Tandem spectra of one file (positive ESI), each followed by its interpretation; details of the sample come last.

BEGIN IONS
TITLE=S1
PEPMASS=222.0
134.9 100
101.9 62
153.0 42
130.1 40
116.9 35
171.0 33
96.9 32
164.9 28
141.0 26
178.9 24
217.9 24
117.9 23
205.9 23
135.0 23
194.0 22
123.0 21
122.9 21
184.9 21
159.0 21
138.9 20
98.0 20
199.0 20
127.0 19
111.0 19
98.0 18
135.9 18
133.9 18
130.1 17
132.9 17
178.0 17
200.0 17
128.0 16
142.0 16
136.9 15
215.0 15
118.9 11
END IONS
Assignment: Likely inorganic or metal-containing ion. It comes off at 2.1 min.

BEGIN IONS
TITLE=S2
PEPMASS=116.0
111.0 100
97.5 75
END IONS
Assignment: Likely inorganic or metal-containing ion. A better scan would help confirm this. It comes off at 1.9 min.

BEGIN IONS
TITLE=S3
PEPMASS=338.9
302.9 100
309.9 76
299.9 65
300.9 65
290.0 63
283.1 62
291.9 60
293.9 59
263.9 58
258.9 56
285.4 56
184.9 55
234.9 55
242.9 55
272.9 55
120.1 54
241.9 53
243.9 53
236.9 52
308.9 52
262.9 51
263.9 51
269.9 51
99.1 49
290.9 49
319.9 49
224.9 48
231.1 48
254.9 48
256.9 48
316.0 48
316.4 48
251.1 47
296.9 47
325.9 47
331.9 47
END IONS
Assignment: Likely inorganic or metal-containing ion. It comes off at 2.2 min.

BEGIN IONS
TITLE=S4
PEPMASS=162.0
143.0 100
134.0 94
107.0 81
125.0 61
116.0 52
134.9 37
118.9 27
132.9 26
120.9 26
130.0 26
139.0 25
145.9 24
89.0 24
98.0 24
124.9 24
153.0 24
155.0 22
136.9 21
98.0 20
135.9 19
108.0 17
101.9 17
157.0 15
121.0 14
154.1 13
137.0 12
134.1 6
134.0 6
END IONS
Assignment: Likely inorganic or metal-containing ion. It comes off at 2.0 min.

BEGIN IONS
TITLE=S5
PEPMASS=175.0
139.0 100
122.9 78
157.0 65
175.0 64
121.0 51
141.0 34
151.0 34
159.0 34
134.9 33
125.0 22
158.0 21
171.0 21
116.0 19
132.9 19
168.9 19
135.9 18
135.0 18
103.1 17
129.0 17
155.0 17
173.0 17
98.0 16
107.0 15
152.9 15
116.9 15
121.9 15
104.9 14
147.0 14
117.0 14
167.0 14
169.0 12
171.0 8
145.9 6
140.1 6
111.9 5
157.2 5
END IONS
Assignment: Likely inorganic or metal-containing ion. It comes off at 2.0 min.

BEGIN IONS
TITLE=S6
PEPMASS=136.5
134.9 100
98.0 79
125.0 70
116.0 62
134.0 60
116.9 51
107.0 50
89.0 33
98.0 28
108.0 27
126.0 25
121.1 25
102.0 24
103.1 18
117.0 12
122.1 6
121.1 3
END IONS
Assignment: Likely inorganic or metal-containing ion. It comes off at 2.1 min.

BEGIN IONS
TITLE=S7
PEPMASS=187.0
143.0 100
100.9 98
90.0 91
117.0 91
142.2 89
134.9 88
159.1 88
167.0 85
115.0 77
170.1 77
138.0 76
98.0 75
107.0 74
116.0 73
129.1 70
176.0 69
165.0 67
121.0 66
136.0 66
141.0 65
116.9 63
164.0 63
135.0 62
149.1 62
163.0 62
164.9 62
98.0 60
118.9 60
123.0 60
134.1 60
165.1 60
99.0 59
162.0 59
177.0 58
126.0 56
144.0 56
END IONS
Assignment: Likely inorganic or metal-containing ion. It comes off at 2.1 min.

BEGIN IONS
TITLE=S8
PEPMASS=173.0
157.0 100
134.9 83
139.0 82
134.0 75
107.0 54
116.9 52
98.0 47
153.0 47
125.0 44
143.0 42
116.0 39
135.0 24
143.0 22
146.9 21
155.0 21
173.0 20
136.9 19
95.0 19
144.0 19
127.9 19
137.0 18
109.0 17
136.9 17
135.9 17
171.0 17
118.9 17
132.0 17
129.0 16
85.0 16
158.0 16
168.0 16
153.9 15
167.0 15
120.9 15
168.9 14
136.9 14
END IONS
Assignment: Likely inorganic or metal-containing ion. It comes off at 2.2 min.

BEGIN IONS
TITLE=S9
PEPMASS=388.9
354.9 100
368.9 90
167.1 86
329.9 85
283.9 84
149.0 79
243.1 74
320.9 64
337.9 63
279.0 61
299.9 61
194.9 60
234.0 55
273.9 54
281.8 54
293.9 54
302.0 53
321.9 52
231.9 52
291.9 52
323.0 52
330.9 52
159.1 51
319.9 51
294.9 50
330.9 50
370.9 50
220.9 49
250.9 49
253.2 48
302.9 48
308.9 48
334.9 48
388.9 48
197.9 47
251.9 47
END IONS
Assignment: Likely inorganic or metal-containing ion. It comes off at 2.2 min.

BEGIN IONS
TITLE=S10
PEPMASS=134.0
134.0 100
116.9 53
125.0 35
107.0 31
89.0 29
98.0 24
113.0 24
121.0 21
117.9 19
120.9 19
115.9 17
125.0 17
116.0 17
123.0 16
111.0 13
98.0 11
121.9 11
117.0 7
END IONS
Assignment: Likely inorganic or metal-containing ion. It comes off at 2.2 min.

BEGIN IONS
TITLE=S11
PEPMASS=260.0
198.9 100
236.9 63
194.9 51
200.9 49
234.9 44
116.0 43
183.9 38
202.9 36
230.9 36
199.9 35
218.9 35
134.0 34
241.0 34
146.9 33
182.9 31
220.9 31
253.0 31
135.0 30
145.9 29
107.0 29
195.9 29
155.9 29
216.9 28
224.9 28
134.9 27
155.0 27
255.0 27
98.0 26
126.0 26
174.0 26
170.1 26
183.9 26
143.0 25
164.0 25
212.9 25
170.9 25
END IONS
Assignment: Likely inorganic or metal-containing ion. It comes off at 2.2 min.

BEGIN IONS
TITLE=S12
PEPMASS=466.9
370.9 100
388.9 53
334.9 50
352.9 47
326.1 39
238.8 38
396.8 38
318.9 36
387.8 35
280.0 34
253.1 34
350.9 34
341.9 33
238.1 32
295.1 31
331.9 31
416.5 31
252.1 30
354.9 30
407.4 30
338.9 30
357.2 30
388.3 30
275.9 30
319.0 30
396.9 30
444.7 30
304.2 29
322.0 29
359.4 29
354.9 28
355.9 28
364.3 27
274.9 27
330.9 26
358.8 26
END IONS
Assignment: Likely inorganic or metal-containing ion. It comes off at 1.9 min.

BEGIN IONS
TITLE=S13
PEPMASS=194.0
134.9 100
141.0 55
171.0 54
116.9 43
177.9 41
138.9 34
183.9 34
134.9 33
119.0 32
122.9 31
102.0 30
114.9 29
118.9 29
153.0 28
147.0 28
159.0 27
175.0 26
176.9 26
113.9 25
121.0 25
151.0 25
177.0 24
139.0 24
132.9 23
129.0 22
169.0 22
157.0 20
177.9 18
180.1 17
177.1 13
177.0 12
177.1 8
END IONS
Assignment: Likely inorganic or metal-containing ion. It comes off at 2.0 min.

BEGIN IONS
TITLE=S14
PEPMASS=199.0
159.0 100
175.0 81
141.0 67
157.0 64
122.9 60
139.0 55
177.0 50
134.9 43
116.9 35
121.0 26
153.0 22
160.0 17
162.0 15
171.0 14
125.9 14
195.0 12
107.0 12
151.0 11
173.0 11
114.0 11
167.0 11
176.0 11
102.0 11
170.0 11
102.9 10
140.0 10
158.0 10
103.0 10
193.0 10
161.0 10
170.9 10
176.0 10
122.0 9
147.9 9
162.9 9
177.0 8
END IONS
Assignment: Likely inorganic or metal-containing ion. It comes off at 2.2 min.

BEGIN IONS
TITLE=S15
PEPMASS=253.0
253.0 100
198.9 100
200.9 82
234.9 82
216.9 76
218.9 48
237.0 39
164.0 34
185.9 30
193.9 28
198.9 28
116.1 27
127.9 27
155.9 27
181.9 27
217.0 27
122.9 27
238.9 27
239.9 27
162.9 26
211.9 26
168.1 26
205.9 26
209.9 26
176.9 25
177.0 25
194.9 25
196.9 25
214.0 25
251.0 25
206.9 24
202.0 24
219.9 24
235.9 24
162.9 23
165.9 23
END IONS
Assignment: Likely inorganic or metal-containing ion. It comes off at 2.0 min.

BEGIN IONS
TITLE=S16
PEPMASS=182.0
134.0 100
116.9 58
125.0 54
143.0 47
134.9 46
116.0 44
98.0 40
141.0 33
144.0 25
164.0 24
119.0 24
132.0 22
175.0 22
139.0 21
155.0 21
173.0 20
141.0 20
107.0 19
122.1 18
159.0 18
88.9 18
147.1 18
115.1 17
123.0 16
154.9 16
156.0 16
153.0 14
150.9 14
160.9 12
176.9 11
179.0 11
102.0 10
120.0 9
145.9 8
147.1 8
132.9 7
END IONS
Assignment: Likely inorganic or metal-containing ion. It comes off at 2.2 min.

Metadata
Sample origin: Homo sapiens
MS platform: maXis
Study design: Longitudinal sputum samples from a single cystic fibrosis patient over about four years, covering four pulmonary exacerbation events. The study asks whether lipids and other metabolites track exacerbation, treatment and stable states in this individual.
This injection: clinical group: cystic fibrosis; method: maXis qTOF, positive mode; material: sputum; extract: ethyl acetate then methanol
Study: 4y longitudinal
Accession: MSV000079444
